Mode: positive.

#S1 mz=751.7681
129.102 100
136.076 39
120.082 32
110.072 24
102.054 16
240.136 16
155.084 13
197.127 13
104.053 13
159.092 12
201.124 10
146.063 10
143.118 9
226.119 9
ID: Tentative formulas, best first: C48H99N2O3+, score 0.10. Small ions: 102.054 C4H8NO2+. Retention 6.5 min.

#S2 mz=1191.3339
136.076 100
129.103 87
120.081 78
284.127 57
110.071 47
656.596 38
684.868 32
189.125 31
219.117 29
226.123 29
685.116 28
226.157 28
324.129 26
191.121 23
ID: Not annotated. Retention 6.6 min.

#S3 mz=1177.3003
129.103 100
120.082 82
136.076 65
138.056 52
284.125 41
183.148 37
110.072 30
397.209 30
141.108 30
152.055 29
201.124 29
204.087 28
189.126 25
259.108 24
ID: Unassigned. Retention 6.9 min.

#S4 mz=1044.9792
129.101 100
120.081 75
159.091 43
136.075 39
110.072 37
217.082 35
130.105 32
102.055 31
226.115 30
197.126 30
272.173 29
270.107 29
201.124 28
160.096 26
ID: Small ions: 102.055 C4H8NO2+. Retention 6.4 min.

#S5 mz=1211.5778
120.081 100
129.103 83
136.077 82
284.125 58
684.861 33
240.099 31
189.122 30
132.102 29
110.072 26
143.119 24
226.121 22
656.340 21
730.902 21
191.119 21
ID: Unassigned. Retention 6.5 min.

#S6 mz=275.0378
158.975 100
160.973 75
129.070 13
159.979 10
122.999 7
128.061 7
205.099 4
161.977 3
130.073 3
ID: Ion formula probably C16H13Cl2+. Retention 6.2 min.
Peak assignments: 122.999: C7H4Cl+; 129.070: C10H9+; 158.975: C7H5Cl2+; 205.099: C16H13+ (loss of Cl2)

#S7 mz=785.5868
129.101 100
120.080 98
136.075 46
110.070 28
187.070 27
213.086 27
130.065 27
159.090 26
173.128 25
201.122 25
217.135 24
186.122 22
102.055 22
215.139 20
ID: Small ions: 102.055 C4H8NO2+. Retention 6.7 min.

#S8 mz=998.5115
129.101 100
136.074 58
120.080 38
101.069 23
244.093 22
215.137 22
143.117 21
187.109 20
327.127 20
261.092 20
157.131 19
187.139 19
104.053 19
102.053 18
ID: Small ions: 102.053 C4H8NO2+, 101.069 C4H9N2O+. Retention 6.4 min.

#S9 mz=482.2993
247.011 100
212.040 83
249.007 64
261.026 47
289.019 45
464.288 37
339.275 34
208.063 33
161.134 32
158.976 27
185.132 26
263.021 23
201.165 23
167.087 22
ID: Mass differences fit H2O to 464.288. Retention 6.8 min.

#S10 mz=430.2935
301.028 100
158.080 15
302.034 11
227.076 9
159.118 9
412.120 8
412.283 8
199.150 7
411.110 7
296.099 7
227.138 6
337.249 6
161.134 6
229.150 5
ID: The ion is C26H40NO4+. A better scan would help confirm this. Some main peaks are unassigned, so the spectrum may be mixed. Retention 6.2 min.

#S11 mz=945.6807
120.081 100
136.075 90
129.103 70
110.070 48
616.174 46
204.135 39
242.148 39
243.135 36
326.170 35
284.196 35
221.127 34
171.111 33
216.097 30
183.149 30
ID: Not annotated. Retention 7.3 min.

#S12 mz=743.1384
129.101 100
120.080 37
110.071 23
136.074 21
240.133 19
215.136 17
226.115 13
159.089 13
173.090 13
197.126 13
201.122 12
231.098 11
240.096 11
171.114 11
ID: No confident match or formula. Retention 6.4 min.

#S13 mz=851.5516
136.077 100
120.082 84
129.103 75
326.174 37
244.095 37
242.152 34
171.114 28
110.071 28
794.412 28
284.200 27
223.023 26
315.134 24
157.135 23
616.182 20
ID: Unassigned. Retention 7.2 min.

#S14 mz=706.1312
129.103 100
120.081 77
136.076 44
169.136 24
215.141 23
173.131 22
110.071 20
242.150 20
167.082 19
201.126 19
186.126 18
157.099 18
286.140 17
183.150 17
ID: No confident match or formula. Retention 6.6 min.

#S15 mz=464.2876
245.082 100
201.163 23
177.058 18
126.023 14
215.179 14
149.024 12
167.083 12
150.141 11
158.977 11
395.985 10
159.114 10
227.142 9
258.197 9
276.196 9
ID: Unknown. Retention 6.8 min.

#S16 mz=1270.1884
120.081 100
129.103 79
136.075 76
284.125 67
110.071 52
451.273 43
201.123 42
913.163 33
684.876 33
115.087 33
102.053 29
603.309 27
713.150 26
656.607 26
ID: Small ions: 115.087 C5H11N2O+, 102.053 C4H8NO2+. Retention 6.5 min.

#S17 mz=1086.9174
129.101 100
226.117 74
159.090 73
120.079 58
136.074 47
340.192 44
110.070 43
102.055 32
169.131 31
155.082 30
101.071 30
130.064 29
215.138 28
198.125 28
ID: Small ions: 102.055 C4H8NO2+, 101.071 C4H9N2O+. Retention 6.4 min.

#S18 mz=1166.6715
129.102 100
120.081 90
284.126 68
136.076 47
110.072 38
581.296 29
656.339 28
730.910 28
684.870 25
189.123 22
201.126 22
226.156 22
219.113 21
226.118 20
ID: Unassigned. Retention 6.5 min.

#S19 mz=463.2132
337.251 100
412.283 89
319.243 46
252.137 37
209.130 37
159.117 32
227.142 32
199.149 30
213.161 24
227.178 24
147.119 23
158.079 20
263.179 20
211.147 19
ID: The ion is C28H32ClN2O2+. Retention 6.4 min.
Peak assignments: 159.117: C12H15+; 199.149: C15H19+; 211.147: C16H19+; 227.142: C16H19O+; 227.178: C17H23+; 252.137: C17H18NO+; 263.179: C20H23+; 319.243: C24H31+

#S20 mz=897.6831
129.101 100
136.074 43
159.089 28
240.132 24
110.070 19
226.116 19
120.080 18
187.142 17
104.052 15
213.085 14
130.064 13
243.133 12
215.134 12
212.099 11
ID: Unassigned. Retention 6.5 min.

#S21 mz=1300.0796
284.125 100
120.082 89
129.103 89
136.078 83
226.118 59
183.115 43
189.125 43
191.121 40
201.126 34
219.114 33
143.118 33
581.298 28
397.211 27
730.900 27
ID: No annotation. Retention 6.6 min.

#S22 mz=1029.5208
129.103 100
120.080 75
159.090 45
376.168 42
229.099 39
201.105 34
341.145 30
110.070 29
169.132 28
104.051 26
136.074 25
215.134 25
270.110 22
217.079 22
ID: Unknown. Retention 6.4 min.

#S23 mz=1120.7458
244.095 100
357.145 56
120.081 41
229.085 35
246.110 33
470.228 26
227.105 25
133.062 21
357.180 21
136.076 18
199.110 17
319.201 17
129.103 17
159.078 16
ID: Unknown. Retention 6.9 min.

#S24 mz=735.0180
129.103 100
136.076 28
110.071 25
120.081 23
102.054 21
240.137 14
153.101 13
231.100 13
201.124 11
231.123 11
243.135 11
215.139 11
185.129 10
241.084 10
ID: Small ions: 102.054 C4H8NO2+. Retention 6.5 min.

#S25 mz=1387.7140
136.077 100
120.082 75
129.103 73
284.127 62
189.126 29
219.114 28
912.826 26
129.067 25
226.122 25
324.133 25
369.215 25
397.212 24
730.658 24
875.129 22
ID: No annotation. Retention 6.6 min.

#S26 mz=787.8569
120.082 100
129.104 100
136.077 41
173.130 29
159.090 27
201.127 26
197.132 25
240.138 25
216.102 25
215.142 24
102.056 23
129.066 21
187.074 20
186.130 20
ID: Small ions: 102.056 C4H8NO2+. Retention 6.7 min.

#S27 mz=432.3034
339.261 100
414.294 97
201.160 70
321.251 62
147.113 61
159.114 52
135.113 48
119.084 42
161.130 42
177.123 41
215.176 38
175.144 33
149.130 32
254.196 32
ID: Tentative formulas, best first: C21H42N3O6+, score 0.15. Mass differences fit H2O to 414.294. Retention 7.0 min.

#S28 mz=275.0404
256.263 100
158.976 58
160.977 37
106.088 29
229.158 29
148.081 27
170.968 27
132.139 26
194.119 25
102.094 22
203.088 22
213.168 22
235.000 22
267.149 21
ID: Unassigned. Retention 6.9 min.

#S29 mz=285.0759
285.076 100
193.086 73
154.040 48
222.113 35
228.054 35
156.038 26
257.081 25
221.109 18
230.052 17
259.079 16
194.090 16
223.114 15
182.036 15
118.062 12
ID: Ion C16H14ClN2O+, likely [M+H]+ of C16H13ClN2O; structure open. Retention 6.4 min.
Peak assignments: 154.040: C8H9ClN+; 182.036: C9H9ClNO+; 228.054: C14H11ClN+ (loss of C2H3NO); 257.081: C15H14ClN2+ (loss of CO); 285.076: C16H14ClN2O+ precursor

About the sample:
Species: Homo sapiens
Instrument: maXis
Preparation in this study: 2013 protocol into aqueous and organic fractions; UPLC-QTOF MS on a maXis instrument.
Method: aqueous extract, maXis
Material: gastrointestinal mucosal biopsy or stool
Title: Human dataset
